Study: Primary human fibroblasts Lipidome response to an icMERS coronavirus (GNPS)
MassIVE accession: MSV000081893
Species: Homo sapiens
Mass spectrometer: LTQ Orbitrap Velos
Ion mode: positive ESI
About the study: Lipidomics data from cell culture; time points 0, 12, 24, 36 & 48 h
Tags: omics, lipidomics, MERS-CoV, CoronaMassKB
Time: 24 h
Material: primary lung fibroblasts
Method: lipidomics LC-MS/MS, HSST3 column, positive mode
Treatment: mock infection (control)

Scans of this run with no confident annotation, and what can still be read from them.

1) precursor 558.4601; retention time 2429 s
> 30 %: m/z 540.4520 [C34H58N3O2+ (loss of H2O)], 541.4743, 292.1696 [C20H22NO+]
5–30 %: m/z 502.3675, 475.4517 [C32H59O2+ (loss of C2HN3O)], 293.1748, 484.4366, 209.1717, 485.5418, 501.4489
≤ 5 %: m/z 476.4867, 523.4214
Call: C34H60N3O3+; most likely C34H59N3O3 as [M+H]+. No structure assigned. This scan alone may not settle the call.

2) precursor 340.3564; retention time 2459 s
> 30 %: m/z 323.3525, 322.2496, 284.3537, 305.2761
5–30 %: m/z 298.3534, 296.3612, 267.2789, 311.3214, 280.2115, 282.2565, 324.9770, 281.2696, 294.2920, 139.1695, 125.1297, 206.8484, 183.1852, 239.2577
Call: Best ion formula, uncertain: C22H46NO+.

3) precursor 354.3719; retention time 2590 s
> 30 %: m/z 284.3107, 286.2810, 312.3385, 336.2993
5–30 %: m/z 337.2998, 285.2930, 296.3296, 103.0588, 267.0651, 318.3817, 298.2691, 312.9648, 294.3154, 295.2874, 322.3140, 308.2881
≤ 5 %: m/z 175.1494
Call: Composition C23H48NO+; not identified further. This scan alone may not settle the call.

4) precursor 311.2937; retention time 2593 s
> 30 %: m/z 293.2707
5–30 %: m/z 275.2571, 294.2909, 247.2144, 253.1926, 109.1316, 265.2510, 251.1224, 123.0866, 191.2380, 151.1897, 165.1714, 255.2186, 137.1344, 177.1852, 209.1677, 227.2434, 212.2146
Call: Best ion formula, uncertain: C20H39O2+.

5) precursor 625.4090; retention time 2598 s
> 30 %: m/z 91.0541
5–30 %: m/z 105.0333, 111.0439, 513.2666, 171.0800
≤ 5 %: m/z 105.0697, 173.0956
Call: Small ions: 111.0439 C6H7O2+, 91.0541 C7H7+. Commonly read as 91.0541 (benzyl or tropylium), though other structures fit. Candidate ion formulas, none certain: C38H57O7+ (score 0.31, explains 78%).

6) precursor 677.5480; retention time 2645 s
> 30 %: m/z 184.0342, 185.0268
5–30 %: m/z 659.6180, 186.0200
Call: Best ion formula, uncertain: C37H76N2O6P+. What was isolated is the M+2 isotope of that ion.

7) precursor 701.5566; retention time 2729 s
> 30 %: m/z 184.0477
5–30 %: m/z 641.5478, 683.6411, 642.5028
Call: Composition C39H78N2O6P+; not identified further. This scan alone may not settle the call.

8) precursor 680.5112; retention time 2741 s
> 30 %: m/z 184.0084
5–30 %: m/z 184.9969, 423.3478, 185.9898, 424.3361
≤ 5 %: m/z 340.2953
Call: Best ion formula, uncertain: C36H73NO8P+. What was isolated is the M+2 isotope of that ion.

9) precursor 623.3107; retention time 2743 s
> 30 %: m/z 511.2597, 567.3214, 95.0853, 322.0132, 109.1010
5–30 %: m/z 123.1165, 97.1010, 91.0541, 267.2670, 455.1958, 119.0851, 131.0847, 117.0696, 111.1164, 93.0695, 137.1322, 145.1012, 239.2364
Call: Small ions: 145.1012 C11H13+, 137.1322 C10H17+, 131.0847 C10H11+, 123.1165 C9H15+, 119.0851 C9H11+, 117.0696 C9H9+, 111.1164 C8H15+, 109.1010 C8H13+, 97.1010 C7H13+, 95.0853 C7H11+, 93.0695 C7H9+, 91.0541 C7H7+. Commonly read as 91.0541 (benzyl or tropylium), though other structures fit.

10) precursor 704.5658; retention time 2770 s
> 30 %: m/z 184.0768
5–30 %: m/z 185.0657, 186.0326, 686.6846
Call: Best ion formula, uncertain: C38H79N3O6P+.

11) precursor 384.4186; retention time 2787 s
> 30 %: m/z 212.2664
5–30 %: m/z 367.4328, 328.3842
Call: Best ion formula, uncertain: C25H54NO+. Some main peaks are unassigned, so the spectrum may be mixed.

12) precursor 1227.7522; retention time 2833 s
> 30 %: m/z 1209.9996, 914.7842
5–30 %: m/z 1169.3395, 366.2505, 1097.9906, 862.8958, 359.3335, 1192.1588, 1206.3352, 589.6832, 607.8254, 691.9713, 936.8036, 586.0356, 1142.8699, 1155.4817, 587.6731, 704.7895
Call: Best ion formula, uncertain: C60H111N2O23+. This ion alone may not settle the call. Some main peaks are unassigned, so the spectrum may be mixed.

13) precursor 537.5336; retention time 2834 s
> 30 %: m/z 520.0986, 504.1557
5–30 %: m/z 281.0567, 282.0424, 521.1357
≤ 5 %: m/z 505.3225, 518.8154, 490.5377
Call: Best ion formula, uncertain: C34H69N2O2+. This scan alone may not settle the call. Some main peaks are unassigned, so the spectrum may be mixed.

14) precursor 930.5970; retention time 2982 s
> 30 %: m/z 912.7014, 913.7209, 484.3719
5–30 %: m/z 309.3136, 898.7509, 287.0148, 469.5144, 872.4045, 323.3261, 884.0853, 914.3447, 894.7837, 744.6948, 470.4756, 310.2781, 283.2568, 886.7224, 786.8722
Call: Best ion formula, uncertain: C49H87NO13P+. What was isolated is the M+2 isotope of that ion.

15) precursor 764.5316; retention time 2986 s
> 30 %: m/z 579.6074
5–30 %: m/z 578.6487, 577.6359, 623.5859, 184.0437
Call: Best ion formula, uncertain: C40H77NO10P+. What was isolated is the M+2 isotope of that ion.
